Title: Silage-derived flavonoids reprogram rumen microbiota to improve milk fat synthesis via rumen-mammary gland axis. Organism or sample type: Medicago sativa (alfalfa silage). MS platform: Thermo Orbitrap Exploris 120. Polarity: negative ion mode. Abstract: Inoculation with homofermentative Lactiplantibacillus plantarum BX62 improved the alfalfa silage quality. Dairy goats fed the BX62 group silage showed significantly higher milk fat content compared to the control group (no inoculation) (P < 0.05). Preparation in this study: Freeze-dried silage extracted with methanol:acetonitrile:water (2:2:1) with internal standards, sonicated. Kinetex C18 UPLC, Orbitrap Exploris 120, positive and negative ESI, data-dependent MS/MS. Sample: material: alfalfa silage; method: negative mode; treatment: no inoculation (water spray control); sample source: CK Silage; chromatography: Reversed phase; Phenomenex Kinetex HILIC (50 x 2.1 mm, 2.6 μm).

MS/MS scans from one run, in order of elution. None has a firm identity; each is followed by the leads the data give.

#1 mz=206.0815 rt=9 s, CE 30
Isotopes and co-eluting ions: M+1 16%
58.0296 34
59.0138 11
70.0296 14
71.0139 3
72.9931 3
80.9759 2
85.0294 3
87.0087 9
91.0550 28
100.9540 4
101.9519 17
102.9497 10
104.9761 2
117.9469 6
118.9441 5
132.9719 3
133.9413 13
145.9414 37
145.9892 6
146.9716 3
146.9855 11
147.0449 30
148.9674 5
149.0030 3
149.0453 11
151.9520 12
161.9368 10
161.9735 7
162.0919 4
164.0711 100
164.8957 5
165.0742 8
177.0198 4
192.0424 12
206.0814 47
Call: Likely N-acetylphenylalanine, CC(=O)NC(Cc1ccccc1)C(=O)O or a close isomer (C11H13NO3, [M-H]-).
Fragment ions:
- 206.0814: precursor
- 164.0711: C9H10NO2- loss of C2H2O
- 162.0919: C10H12NO- loss of CO2
- 147.0449: C9H7O2- loss of C2H5NO
- 91.0550: C7H7-
- 87.0087: C3H3O3-
- 70.0296: C3H4NO-
- 59.0138: C2H3O2-
- 58.0296: C2H4NO-
Chance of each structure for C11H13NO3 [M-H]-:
- N-acetylphenylalanine, CC(=O)NC(Cc1ccccc1)C(=O)O: 0.33
- something else: 0.67

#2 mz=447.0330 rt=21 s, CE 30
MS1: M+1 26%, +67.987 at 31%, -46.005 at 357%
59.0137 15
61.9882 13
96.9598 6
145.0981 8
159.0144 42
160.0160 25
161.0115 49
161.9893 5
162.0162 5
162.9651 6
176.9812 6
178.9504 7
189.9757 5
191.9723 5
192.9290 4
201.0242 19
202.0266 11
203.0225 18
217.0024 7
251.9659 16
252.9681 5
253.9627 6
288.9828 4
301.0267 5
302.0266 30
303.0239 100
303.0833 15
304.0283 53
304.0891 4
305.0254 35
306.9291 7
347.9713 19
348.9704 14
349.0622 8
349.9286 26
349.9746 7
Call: By mass alone: 145.0981 C6H13N2O2-, 59.0137 C2H3O2-.

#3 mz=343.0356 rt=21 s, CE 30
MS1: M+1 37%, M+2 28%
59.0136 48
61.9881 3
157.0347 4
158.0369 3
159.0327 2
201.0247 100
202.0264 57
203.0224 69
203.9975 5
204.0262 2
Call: By mass alone: 59.0136 C2H3O2-.

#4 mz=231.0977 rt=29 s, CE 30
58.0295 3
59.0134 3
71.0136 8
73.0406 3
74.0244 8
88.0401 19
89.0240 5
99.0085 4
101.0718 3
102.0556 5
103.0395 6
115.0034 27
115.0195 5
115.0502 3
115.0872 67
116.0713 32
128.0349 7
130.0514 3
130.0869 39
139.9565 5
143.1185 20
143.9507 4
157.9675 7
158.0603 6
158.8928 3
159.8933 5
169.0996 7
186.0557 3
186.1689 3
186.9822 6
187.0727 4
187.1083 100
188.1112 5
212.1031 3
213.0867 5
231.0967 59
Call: Tentatively H-val-asp-oh, CC(C)C(N)C(=O)NC(CC(=O)O)C(=O)O or a related isomer (C9H16N2O5, [M-H]-). Likely class: Carboxylic acids and derivatives. The spectrum may be mixed.
Fragment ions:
- 231.0967: precursor
- 213.0867: C9H13N2O4- loss of H2O
- 187.1083: C8H15N2O3- loss of CO2
- 187.0727: C7H11N2O4- loss of C2H4O
- 143.1185: C7H15N2O- loss of C2O4
- 130.0869: C6H12NO2-
- 128.0349: C5H6NO3-
- 116.0713: C5H10NO2-
- 115.0872: C5H11N2O-
- 115.0034: C4H3O4-
- 103.0395: C4H7O3-
- 102.0556: C4H8NO2-
- 89.0240: C3H5O3-
- 88.0401: C3H6NO2-
- 74.0244: C2H4NO2-
- 71.0136: C3H3O2-
Chance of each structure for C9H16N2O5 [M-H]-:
- H-val-asp-oh, CC(C)C(N)C(=O)NC(CC(=O)O)C(=O)O: 0.60
- something else: 0.40

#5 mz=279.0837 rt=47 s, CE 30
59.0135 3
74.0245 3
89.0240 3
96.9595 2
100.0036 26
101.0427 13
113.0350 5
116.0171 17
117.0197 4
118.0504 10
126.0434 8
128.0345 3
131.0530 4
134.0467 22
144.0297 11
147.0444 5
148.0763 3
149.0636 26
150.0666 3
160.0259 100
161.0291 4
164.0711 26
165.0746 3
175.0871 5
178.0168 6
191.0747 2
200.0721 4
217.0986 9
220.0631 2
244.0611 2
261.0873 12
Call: Ranked ion formulas (unconfirmed): C10H19N2O3S2- (68% of fragment height). By mass alone: 144.0297 C5H6NO4-, 134.0467 C5H4N5-, 118.0504 C4H8NO3-, 100.0036 C3H2NO3-. The spectrum may be mixed.

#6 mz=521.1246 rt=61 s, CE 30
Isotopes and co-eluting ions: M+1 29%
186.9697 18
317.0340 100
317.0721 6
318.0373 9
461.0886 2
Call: Ranked ion formulas (unconfirmed): C27H20F3N4O2S- (100% of fragment height).

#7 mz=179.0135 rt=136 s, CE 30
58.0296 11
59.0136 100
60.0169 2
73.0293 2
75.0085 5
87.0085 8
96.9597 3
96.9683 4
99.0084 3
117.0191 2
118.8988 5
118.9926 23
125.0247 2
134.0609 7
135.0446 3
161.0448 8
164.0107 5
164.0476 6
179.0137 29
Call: By mass alone: 87.0085 C3H3O3-, 75.0085 C2H3O3-, 59.0136 C2H3O2-, 58.0296 C2H4NO-. The spectrum may be mixed.

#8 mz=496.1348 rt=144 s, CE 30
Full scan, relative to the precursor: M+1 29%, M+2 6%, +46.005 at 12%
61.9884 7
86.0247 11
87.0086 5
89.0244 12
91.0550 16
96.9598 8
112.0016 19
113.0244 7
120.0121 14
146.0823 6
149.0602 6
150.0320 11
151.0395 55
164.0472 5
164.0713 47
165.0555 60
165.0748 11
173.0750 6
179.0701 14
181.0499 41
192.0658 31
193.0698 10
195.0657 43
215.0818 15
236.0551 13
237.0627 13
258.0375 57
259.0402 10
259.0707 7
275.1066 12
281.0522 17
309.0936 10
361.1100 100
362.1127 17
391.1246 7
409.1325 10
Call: By mass alone: 113.0244 C5H5O3-, 91.0550 C7H7-, 89.0244 C3H5O3-, 87.0086 C3H3O3-, 86.0247 C3H4NO2-.

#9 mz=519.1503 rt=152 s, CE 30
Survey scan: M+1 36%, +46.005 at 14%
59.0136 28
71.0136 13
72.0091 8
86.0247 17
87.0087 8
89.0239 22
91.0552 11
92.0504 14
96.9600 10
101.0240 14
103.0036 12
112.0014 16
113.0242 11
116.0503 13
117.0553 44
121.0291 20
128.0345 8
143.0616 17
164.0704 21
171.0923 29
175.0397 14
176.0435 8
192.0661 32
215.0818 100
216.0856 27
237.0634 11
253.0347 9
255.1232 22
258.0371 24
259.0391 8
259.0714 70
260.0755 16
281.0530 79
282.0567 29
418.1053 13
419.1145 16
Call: Best ion formula, uncertain: C26H23N4O8-. Another ion of the same compound would help confirm this.
Fragment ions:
- 419.1145: C25H15N4O3-
- 281.0530: C12H11NO7-•
- 259.0714: C13H11N2O4-
- 258.0371: C10H10O8-•
- 253.0347: C11H9O7-
- 237.0634: C11H11NO5-•
- 215.0818: C12H11N2O2-
- 192.0661: C10H10NO3-
- 175.0397: C10H7O3-
- 171.0923: C11H11N2-
- 164.0704: C9H10NO2-
- 143.0616: C9H7N2-
- 128.0345: C5H6NO3-
- 121.0291: C7H5O2-
- 117.0553: C5H9O3-
- 116.0503: C8H6N-
- 113.0242: C5H5O3-
- 103.0036: C3H3O4-
- 101.0240: C4H5O3-
- 92.0504: C6H6N-
- 91.0552: C7H7-
- 89.0239: C3H5O3-
- 87.0087: C3H3O3-
- 86.0247: C3H4NO2-
- 72.0091: C2H2NO2-
- 71.0136: C3H3O2-
- 59.0136: C2H3O2-

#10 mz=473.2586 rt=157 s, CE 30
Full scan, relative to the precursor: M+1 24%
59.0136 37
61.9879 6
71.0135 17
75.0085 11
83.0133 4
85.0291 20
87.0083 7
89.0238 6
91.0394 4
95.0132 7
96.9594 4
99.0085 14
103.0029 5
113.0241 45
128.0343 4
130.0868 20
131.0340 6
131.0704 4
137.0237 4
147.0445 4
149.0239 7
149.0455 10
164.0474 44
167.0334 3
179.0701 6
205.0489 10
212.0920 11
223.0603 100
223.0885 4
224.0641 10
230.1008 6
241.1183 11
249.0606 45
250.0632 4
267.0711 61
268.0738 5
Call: By mass alone: 130.0868 C6H12NO2-, 113.0241 C5H5O3-, 99.0085 C4H3O3-, 95.0132 C5H3O2-, 89.0238 C3H5O3-, 87.0083 C3H3O3-, 85.0291 C4H5O2-, 75.0085 C2H3O3-, 71.0135 C3H3O2-, 59.0136 C2H3O2-.

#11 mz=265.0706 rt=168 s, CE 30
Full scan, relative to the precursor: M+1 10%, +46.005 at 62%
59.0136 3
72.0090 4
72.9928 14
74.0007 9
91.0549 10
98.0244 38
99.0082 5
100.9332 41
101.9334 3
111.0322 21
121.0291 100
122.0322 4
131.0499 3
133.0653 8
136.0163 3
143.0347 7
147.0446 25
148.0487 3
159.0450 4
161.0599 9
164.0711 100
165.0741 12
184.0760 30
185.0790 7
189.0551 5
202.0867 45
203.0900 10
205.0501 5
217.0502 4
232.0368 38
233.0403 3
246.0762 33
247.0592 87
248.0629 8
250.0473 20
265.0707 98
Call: Best ion formula, uncertain: C13H13O6-.

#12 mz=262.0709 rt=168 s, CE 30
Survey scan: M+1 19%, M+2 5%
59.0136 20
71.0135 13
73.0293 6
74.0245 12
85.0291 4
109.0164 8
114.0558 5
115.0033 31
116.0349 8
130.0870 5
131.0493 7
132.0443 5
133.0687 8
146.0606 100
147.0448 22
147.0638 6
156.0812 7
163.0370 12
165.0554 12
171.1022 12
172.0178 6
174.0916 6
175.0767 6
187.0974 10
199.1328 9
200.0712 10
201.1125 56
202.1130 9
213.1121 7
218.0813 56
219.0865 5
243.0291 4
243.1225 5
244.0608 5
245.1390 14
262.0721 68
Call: Likely formula C13H13NO5 ([M-H]-, ion C13H12NO5-).
Fragment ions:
- 262.0721: precursor
- 244.0608: C13H10NO4- loss of H2O
- 218.0813: C12H12NO3- loss of CO2
- 200.0712: C12H10NO2- loss of CH2O3
- 175.0767: C11H11O2- loss of C2HNO3
- 174.0916: C11H12NO- loss of C2O4
- 165.0554: C9H9O3- loss of C4H3NO2
- 156.0812: C11H10N-
- 147.0448: C9H7O2-
- 146.0606: C9H8NO-
- 132.0443: C8H6NO-
- 131.0493: C9H7O-
- 116.0349: C4H6NO3-
- 115.0033: C4H3O4-
- 114.0558: C5H8NO2-
- 85.0291: C4H5O2-
- 74.0245: C2H4NO2-
- 73.0293: C3H5O2-
- 71.0135: C3H3O2-
- 59.0136: C2H3O2-
Chance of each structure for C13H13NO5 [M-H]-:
- 2-[[(E)-3-phenylprop-2-enoyl]amino]butanedioic acid, O=C(O)CC(NC(=O)C=Cc1ccccc1)C(=O)O: 0.21
- O=C(O)CCC(C(=O)O)N1Cc2ccccc2C1=O: 0.11
- something else: 0.68

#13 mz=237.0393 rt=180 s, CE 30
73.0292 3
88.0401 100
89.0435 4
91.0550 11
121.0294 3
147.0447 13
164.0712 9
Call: Best ion formula, uncertain: C11H9O6-. Some main peaks are unassigned, so the spectrum may be mixed. The spectrum may be mixed.

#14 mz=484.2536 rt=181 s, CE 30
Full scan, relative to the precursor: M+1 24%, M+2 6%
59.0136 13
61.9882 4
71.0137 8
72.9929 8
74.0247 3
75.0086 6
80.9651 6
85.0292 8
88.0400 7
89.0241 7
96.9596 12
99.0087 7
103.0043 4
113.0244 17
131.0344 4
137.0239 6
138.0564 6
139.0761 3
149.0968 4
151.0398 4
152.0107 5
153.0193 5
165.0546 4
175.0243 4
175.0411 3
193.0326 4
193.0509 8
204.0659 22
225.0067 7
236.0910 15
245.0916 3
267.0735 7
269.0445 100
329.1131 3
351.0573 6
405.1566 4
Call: By mass alone: 113.0244 C5H5O3-, 99.0087 C4H3O3-, 89.0241 C3H5O3-, 88.0400 C3H6NO2-, 85.0292 C4H5O2-, 75.0086 C2H3O3-, 72.9929 C2HO3-, 71.0137 C3H3O2-, 59.0136 C2H3O2-.

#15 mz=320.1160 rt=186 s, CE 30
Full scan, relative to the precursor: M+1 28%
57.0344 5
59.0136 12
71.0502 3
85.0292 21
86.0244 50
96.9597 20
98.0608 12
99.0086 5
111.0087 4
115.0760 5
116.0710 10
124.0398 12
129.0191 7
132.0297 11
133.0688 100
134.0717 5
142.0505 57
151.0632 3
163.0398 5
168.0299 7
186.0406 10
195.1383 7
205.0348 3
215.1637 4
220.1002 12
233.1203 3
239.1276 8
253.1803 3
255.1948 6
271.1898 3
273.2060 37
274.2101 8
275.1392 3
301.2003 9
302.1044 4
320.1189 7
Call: Ranked ion formulas (unconfirmed): C13H22NO6S- (82% of fragment height). If right, neutral C13H23NO6S, [M-H]-. Under C13H22NO6S-: fragments: 239.1276 C13H19O4-, 220.1002 C9H18NO3S-, 195.1383 C12H19O2-, 186.0406 C7H8NO5-, 168.0299 C7H6NO4-, 163.0398 C9H7O3-, 142.0505 C6H8NO3-, 133.0688 C6H13OS-, 132.0297 C4H6NO4-, 129.0191 C5H5O4-, 124.0398 C6H6NO2-, 116.0710 C5H10NO2-, 115.0760 C6H11O2-, 111.0087 C5H3O3-, 99.0086 C4H3O3-, 98.0608 C5H8NO-, 96.9597 HO4S-, 86.0244 C3H4NO2-, 85.0292 C4H5O2-, 59.0136 C2H3O2-, 57.0344 C3H5O-.

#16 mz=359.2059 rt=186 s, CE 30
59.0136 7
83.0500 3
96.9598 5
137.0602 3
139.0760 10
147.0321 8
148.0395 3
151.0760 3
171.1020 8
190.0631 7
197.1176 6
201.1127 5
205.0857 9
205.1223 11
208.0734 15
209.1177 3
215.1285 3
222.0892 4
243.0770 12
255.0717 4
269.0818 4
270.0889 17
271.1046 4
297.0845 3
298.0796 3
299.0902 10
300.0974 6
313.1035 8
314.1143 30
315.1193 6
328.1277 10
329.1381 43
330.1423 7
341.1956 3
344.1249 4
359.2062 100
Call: Composition C18H31O7-; not identified further. This scan alone may not settle the call. The spectrum may be mixed.
